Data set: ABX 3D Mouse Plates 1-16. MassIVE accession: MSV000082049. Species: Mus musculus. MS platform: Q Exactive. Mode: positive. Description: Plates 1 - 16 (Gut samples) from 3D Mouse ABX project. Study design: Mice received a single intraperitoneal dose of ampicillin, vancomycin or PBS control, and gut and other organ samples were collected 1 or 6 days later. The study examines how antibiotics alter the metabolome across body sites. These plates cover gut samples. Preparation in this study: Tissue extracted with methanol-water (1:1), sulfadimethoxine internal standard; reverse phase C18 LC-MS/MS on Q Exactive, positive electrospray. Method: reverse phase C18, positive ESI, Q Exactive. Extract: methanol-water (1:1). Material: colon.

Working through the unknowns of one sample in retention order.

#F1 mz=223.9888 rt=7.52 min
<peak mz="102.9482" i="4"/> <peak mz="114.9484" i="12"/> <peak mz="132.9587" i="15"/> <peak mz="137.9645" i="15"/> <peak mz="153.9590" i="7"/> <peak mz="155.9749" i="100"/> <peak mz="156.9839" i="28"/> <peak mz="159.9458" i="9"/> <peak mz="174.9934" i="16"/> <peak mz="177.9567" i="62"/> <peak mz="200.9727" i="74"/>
Reads as inorganic or metal-containing ion.

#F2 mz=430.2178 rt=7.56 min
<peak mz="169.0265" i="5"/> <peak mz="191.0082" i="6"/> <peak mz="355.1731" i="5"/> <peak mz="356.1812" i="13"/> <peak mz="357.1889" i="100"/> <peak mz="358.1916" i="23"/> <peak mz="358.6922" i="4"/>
Candidate ion formulas, none certain: C19H32N3O8+ (score 0.12, explains 64%).

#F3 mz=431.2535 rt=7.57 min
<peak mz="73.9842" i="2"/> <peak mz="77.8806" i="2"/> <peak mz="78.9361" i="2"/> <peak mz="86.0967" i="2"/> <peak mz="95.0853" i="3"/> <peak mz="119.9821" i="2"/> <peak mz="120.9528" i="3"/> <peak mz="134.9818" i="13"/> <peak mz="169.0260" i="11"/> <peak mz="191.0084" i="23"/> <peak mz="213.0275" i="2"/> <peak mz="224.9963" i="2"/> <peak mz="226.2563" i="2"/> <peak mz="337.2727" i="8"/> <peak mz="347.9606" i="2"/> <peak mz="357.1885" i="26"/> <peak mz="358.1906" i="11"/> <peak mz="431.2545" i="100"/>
Tentative composition C24H35N2O5+. A better scan would help confirm this.

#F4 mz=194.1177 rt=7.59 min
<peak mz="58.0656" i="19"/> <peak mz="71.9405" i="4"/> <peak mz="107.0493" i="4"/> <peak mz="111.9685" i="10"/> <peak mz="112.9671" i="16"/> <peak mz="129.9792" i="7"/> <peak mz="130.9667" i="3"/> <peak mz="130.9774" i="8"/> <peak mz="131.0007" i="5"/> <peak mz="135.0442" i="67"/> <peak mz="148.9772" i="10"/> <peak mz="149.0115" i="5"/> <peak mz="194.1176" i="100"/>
C11H16NO2+; most likely C11H16NO2 as [M]+. No structure assigned.
Possible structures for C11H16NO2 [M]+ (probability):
- (4-carboxyphenyl)methyl-trimethylazanium, C[N+](C)(C)Cc1ccc(C(=O)O)cc1: 0.51
- not listed: 0.49
Peak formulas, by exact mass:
- 58.0656: C3H8N+
- 107.0493: C7H7O+ (C4H9NO lost)
- 135.0442: C8H7O2+ (C3H9N lost)
- 194.1176: C11H16NO2+ precursor

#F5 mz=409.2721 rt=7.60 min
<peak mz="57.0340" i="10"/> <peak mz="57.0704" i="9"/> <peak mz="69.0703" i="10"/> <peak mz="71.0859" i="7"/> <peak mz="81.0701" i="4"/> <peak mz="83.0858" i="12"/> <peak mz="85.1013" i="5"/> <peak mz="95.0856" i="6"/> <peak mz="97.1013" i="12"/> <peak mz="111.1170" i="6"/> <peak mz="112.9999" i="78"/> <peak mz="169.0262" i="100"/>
C20H42O6P+; most likely C20H41O6P as [M+H]+. No structure assigned.
Possible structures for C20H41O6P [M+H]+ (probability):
- CCCCCCCCCCCCCCCC1OCC(COP(=O)(O)OC)O1 (in silico): 0.19
- not listed: 0.81
Peak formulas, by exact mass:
- 57.0340: C3H5O+
- 57.0704: C4H9+
- 69.0703: C5H9+
- 71.0859: C5H11+
- 81.0701: C6H9+
- 83.0858: C6H11+
- 85.1013: C6H13+
- 95.0856: C7H11+
- 97.1013: C7H13+
- 111.1170: C8H15+
- 112.9999: CH6O4P+
- 169.0262: C4H10O5P+

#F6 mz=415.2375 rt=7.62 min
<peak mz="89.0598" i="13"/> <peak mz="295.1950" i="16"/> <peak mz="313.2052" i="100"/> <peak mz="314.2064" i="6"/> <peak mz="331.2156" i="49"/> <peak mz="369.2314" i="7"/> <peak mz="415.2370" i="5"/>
Small ions: 89.0598 C4H9O2+. Candidate ion formulas, none certain: C19H35N4O4S+ (score 0.50, explains 77%).

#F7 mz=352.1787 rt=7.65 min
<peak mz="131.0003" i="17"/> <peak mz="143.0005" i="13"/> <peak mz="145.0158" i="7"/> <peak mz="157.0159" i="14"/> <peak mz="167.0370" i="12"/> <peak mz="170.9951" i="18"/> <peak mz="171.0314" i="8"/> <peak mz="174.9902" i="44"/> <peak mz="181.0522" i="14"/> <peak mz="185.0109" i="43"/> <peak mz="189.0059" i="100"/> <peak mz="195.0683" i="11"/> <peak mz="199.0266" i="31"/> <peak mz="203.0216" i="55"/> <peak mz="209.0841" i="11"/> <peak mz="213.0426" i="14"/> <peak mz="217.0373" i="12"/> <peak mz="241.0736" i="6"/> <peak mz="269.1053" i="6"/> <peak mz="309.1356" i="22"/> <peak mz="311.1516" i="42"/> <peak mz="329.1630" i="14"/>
Reads as metal adduct ion.

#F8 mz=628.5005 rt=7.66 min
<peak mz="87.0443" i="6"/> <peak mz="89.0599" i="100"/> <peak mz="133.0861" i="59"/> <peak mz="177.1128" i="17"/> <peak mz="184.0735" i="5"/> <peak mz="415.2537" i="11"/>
Tentatively CCCCCCCCCCCCCCOCCOCCOCCOCCOCCOCCOCCOCCOCCO or a related isomer (C32H66O10, [M+NH4]+). Likely class: Organooxygen compounds.
Possible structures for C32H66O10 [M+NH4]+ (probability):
- CCCCCCCCCCCCCCOCCOCCOCCOCCOCCOCCOCCOCCOCCO: 0.66
- not listed: 0.34
Peak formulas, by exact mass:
- 87.0443: C4H7O2+
- 89.0599: C4H9O2+
- 133.0861: C6H13O3+
- 177.1128: C8H17O4+
- 415.2537: C18H39O10+

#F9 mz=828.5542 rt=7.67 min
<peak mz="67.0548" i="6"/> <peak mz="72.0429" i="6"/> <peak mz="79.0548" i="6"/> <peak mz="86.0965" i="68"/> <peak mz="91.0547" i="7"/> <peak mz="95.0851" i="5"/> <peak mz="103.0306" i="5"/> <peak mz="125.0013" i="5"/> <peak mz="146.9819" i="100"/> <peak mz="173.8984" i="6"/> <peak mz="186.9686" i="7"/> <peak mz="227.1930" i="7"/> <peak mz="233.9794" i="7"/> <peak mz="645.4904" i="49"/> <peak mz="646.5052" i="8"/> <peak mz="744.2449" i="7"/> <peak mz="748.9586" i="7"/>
C46H80NNaO8P+; most likely C46H80NO8P as [M+Na]+. No structure assigned. Likely class: Glycerophospholipids.
Peak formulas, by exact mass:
- 67.0548: C5H7+
- 79.0548: C6H7+
- 86.0965: C5H12N+
- 91.0547: C7H7+
- 95.0851: C7H11+
- 146.9819: C2H5NaO4P+
- 233.9794: C6H5NO7P+
- 645.4904: C43H65O4+

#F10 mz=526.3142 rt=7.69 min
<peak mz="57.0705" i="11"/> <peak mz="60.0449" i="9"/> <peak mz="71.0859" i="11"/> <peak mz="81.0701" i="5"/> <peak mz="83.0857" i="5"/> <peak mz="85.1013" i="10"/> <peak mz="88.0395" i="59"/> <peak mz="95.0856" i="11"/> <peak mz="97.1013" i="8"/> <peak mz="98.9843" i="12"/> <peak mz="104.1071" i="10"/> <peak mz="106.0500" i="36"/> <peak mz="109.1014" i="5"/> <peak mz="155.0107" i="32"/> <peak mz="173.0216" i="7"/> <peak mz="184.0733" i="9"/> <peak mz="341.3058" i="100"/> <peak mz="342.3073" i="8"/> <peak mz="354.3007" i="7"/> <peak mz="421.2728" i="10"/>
Tentatively the lipid LPS 18:0 (C24H48NO9P, [M+H]+).
Peak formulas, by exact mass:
- 57.0705: C4H9+
- 60.0449: C2H6NO+
- 71.0859: C5H11+
- 81.0701: C6H9+
- 83.0857: C6H11+
- 85.1013: C6H13+
- 88.0395: C3H6NO2+
- 95.0856: C7H11+
- 97.1013: C7H13+
- 98.9843: H4O4P+
- 104.1071: C5H14NO+
- 106.0500: C3H8NO3+
- 109.1014: C8H13+
- 155.0107: C3H8O5P+
- 173.0216: C3H10O6P+
- 184.0733: C5H15NO4P+
- 341.3058: C21H41O3+
- 354.3007: C21H40NO3+
- 421.2728: C21H42O6P+

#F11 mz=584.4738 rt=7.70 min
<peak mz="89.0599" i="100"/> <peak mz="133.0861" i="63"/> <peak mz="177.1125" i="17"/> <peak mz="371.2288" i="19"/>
Tentatively CCCCCCCCCCCCCCOCCOCCOCCOCCOCCOCCOCCOCCO or a related isomer (C30H62O9, [M+NH4]+). Likely class: Organooxygen compounds.
Possible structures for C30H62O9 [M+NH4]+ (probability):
- CCCCCCCCCCCCCCOCCOCCOCCOCCOCCOCCOCCOCCO: 0.60
- not listed: 0.40
Peak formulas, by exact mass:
- 89.0599: C4H9O2+
- 133.0861: C6H13O3+
- 177.1125: C8H17O4+
- 371.2288: C16H35O9+

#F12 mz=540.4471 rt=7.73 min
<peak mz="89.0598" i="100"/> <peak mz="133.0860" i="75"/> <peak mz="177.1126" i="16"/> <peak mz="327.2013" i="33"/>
Tentatively CCCCCCCCCCCCCCOCCOCCOCCOCCOCCOCCOCCO or a related isomer (C28H58O8, [M+NH4]+). Likely class: Organooxygen compounds.
Possible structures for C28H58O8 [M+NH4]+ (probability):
- CCCCCCCCCCCCCCOCCOCCOCCOCCOCCOCCOCCO: 0.61
- not listed: 0.39
Peak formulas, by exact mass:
- 327.2013: C14H31O8+

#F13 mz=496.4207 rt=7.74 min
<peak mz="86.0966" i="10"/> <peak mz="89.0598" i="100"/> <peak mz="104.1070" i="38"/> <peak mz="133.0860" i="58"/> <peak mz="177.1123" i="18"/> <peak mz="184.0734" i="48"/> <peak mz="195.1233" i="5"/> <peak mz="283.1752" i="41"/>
Small ions: 133.0860 C6H13O3+, 104.1070 C5H14NO+, 89.0598 C4H9O2+, 86.0966 C5H12N+. Often a marker: 133.0860 (polyethylene glycol unit), 104.1070 (choline), 89.0598 (polyethylene glycol unit); isomers are possible.

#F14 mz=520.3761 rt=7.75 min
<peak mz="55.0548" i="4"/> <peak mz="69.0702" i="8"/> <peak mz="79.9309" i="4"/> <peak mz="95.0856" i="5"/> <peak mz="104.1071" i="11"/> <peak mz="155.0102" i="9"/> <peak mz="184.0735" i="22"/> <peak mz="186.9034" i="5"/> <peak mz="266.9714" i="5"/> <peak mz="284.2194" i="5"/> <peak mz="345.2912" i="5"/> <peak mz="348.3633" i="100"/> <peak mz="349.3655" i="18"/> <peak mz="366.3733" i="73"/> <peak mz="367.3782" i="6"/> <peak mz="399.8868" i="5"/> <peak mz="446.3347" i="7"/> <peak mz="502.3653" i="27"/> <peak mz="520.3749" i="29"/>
C27H55NO6P+; most likely C27H54NO6P as [M+H]+. No structure assigned. Likely class: Glycerophospholipids.
Peak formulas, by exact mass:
- 55.0548: C4H7+
- 69.0702: C5H9+
- 95.0856: C7H11+
- 104.1071: C5H14NO+
- 155.0102: C3H8O5P+
- 184.0735: C5H15NO4P+
- 348.3633: C24H46N+
- 366.3733: C24H48NO+
- 502.3653: C27H53NO5P+ (H2O lost)
- 520.3749: C27H55NO6P+ precursor

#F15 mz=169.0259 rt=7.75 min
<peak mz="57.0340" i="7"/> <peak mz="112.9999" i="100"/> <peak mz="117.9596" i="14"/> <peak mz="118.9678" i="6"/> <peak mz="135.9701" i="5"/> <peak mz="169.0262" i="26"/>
C4H10O5P+; most likely C4H9O5P as [M+H]+. No structure assigned. Likely class: Organic phosphoric acids and derivatives. A better scan would help confirm this.
Possible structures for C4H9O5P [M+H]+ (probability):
- methyl oxiran-2-ylmethyl hydrogen phosphate, COP(=O)(O)OCC1CO1: 0.12
- COP1(=O)OCC(O)CO1: 0.03
- not listed: 0.85
Peak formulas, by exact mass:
- 57.0340: C3H5O+
- 112.9999: CH6O4P+ (C3H4O lost)
- 169.0262: C4H10O5P+ precursor

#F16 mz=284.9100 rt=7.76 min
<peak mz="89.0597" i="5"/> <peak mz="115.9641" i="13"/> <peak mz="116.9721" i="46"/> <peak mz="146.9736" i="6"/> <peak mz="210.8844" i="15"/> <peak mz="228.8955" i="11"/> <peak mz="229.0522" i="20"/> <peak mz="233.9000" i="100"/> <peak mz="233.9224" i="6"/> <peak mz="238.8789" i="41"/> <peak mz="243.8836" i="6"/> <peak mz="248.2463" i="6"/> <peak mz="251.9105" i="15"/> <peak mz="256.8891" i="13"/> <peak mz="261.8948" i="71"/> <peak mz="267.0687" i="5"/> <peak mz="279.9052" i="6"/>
Reads as inorganic or metal-containing ion.

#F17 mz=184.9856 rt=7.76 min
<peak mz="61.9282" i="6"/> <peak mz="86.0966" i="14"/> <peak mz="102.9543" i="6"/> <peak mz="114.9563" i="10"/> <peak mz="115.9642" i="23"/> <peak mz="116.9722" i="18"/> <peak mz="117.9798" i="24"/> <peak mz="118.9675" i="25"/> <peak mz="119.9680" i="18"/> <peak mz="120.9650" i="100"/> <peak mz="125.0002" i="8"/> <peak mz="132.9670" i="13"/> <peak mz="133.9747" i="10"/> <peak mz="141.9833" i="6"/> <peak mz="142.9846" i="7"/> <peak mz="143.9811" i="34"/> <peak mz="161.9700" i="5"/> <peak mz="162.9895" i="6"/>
Reads as inorganic or metal-containing ion.

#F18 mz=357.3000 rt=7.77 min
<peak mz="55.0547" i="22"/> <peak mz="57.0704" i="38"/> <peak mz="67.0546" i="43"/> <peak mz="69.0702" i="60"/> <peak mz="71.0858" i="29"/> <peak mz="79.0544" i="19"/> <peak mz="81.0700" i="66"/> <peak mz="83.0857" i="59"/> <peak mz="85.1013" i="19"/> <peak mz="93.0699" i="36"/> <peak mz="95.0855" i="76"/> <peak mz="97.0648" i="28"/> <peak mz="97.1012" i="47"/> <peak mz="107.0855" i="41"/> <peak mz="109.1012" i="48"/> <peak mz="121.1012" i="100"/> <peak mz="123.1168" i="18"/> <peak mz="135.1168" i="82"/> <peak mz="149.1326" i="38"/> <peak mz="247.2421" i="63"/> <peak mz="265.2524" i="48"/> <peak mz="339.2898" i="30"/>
Tentatively the lipid MG 18:1 (C21H40O4, [M+H]+).
Peak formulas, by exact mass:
- 55.0547: C4H7+
- 57.0704: C4H9+
- 67.0546: C5H7+
- 69.0702: C5H9+
- 71.0858: C5H11+
- 79.0544: C6H7+
- 81.0700: C6H9+
- 83.0857: C6H11+
- 85.1013: C6H13+
- 93.0699: C7H9+
- 95.0855: C7H11+
- 97.0648: C6H9O+
- 97.1012: C7H13+
- 107.0855: C8H11+
- 109.1012: C8H13+
- 121.1012: C9H13+
- 123.1168: C9H15+
- 135.1168: C10H15+
- 149.1326: C11H17+
- 247.2421: C18H31+
- 265.2524: C18H33O+ (C3H8O3 lost)
- 339.2898: C21H39O3+ (H2O lost)

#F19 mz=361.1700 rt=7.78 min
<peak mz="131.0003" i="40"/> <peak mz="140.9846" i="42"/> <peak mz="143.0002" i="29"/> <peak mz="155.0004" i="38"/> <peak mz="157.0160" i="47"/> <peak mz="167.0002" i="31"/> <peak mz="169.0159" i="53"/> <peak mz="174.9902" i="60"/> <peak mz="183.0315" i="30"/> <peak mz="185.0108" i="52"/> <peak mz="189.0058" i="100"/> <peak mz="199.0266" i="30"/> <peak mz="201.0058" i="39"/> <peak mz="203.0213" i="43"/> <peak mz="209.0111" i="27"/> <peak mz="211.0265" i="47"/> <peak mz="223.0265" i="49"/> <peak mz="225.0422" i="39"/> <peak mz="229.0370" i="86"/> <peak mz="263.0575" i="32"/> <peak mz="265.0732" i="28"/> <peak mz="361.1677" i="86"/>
Reads as nickel adduct ion (NiC17H35O2S+).

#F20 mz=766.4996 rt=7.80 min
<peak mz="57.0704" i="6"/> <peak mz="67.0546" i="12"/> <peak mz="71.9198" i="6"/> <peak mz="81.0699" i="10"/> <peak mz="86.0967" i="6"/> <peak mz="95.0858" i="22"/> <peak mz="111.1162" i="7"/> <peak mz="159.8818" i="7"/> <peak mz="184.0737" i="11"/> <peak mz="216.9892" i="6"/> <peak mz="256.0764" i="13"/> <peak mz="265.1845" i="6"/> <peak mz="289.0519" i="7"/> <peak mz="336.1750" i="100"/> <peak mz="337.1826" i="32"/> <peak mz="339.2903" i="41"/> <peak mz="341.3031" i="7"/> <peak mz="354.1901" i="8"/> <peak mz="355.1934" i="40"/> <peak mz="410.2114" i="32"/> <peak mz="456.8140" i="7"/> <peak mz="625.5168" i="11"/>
Small ions: 111.1162 C8H15+, 95.0858 C7H11+, 86.0967 C5H12N+, 81.0699 C6H9+, 67.0546 C5H7+, 57.0704 C4H9+.

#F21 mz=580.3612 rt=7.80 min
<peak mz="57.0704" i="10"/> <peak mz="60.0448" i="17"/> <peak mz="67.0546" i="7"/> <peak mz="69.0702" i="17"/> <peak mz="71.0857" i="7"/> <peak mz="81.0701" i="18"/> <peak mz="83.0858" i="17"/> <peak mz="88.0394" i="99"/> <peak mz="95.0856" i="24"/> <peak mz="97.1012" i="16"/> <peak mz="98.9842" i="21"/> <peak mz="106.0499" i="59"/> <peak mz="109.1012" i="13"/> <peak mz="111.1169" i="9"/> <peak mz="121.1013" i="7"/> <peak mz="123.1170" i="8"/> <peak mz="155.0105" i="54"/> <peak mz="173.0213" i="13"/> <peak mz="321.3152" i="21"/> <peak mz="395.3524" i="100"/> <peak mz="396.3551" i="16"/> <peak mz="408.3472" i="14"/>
Tentatively the lipid LPS 22:1 (C28H54NO9P, [M+H]+).
Peak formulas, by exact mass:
- 57.0704: C4H9+
- 60.0448: C2H6NO+
- 67.0546: C5H7+
- 69.0702: C5H9+
- 71.0857: C5H11+
- 81.0701: C6H9+
- 83.0858: C6H11+
- 88.0394: C3H6NO2+
- 95.0856: C7H11+
- 97.1012: C7H13+
- 98.9842: H4O4P+
- 106.0499: C3H8NO3+
- 109.1012: C8H13+
- 111.1169: C8H15+
- 121.1013: C9H13+
- 123.1170: C9H15+
- 155.0105: C3H8O5P+
- 173.0213: C3H10O6P+
- 321.3152: C22H41O+
- 395.3524: C25H47O3+
- 408.3472: C25H46NO3+

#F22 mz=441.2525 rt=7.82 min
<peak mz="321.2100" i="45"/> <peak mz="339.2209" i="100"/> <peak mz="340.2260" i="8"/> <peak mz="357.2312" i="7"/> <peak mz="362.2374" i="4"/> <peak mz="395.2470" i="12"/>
Precursor loses CH2O2 to 395.2470. Candidate ion formulas, none certain: C21H37N4O4S+ (score 0.39, explains 77%).
